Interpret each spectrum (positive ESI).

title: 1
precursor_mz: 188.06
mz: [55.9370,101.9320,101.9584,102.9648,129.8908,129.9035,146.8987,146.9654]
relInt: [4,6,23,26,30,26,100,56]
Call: Likely inorganic or metal-containing ion. Elutes at 710 s.

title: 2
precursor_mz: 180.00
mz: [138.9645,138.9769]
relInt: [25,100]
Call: Likely inorganic or metal-containing ion. A better scan would help confirm this. Elutes at 712 s.

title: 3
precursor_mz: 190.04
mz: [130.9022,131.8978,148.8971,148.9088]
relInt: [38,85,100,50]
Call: Likely inorganic or metal-containing ion. A better scan would help confirm this. Elutes at 710 s.

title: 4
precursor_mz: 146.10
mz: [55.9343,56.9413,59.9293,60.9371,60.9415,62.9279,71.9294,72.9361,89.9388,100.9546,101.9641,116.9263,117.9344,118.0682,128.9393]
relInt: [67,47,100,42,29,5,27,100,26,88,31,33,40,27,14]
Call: Likely inorganic or metal-containing ion. Elutes at 711 s.

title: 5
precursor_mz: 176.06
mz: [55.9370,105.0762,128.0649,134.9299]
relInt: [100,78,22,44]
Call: Likely inorganic or metal-containing ion. A better scan would help confirm this. Elutes at 710 s.

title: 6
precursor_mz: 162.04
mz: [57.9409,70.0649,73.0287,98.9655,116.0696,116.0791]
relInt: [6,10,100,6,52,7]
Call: Low-mass fragments fit 73.0287 C3H5O2+. No confident formula. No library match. Elutes at 712 s.

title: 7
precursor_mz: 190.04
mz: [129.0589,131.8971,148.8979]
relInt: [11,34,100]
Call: Likely inorganic or metal-containing ion. A better scan would help confirm this. Elutes at 713 s.

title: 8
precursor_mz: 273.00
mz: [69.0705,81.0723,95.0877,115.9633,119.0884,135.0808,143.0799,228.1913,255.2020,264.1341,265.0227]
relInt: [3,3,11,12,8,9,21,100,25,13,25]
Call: Likely inorganic or metal-containing ion. A better scan would help confirm this. Elutes at 712 s.

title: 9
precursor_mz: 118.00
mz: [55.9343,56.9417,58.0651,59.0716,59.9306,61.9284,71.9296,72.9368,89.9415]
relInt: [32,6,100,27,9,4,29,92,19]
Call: Likely inorganic or metal-containing ion. Elutes at 711 s.

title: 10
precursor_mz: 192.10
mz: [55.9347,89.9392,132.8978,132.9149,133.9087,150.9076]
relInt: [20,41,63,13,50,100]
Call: Likely inorganic or metal-containing ion. Elutes at 711 s.

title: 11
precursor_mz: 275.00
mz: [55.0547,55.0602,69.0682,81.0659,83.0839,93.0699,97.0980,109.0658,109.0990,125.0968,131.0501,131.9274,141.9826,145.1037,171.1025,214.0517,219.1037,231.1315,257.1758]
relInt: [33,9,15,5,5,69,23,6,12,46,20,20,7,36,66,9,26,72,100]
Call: Low-mass fragments fit 55.0547 C4H7+. No confident formula. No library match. Elutes at 710 s.

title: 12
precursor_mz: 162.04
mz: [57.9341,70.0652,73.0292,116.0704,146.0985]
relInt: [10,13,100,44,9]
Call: No confident formula. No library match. Elutes at 710 s.

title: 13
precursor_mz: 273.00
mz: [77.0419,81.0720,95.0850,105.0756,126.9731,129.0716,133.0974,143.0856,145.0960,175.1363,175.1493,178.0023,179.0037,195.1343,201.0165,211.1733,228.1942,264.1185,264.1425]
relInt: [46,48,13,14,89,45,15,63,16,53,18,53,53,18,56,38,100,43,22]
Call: Likely inorganic or metal-containing ion. A better scan would help confirm this. Elutes at 710 s.

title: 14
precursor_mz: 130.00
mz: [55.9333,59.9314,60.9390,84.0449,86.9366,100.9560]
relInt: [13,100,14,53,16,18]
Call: Likely inorganic or metal-containing ion. Elutes at 711 s.

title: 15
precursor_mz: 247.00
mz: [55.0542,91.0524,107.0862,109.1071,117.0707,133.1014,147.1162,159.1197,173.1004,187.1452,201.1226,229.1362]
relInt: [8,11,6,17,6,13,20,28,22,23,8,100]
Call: Low-mass fragments fit 55.0542 C4H7+. No confident formula. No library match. Elutes at 709 s.

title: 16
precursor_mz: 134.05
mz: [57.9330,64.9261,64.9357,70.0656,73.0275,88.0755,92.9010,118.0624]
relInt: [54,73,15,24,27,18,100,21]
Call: Likely inorganic or metal-containing ion. A better scan would help confirm this. Elutes at 710 s.

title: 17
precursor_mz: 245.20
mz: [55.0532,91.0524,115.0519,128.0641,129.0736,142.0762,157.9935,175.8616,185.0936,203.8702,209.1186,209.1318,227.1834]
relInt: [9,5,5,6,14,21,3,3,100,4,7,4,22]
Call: Likely inorganic or metal-containing ion. A better scan would help confirm this. Elutes at 712 s.

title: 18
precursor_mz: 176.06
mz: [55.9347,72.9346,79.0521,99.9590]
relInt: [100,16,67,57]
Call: Likely inorganic or metal-containing ion. A better scan would help confirm this. Elutes at 713 s.

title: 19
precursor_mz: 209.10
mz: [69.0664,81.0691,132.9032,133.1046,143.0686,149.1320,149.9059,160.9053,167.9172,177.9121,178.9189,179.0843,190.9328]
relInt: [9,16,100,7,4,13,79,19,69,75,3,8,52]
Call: Likely inorganic or metal-containing ion. Elutes at 712 s.

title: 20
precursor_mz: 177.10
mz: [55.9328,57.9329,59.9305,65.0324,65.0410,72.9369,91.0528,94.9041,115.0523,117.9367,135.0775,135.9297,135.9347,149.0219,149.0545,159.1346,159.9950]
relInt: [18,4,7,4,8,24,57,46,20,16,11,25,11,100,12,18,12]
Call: Likely inorganic or metal-containing ion. A better scan would help confirm this. Elutes at 711 s.

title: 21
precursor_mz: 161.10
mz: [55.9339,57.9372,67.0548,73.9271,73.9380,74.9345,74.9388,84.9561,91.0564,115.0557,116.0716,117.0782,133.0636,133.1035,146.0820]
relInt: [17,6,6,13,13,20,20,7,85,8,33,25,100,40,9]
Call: Likely inorganic or metal-containing ion. A better scan would help confirm this. The spectrum may be mixed. Elutes at 711 s.

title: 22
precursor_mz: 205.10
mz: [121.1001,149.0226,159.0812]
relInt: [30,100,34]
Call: Likely inorganic or metal-containing ion. A better scan would help confirm this. Elutes at 711 s.

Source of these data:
Sample origin: Mus musculus
Mass spectrometer: ABI Sciex 5600 TripleTOF
Material: serum
Treatment: none (chow diet)
Genotype: Ahr knockout (Ahr-/-)
Title: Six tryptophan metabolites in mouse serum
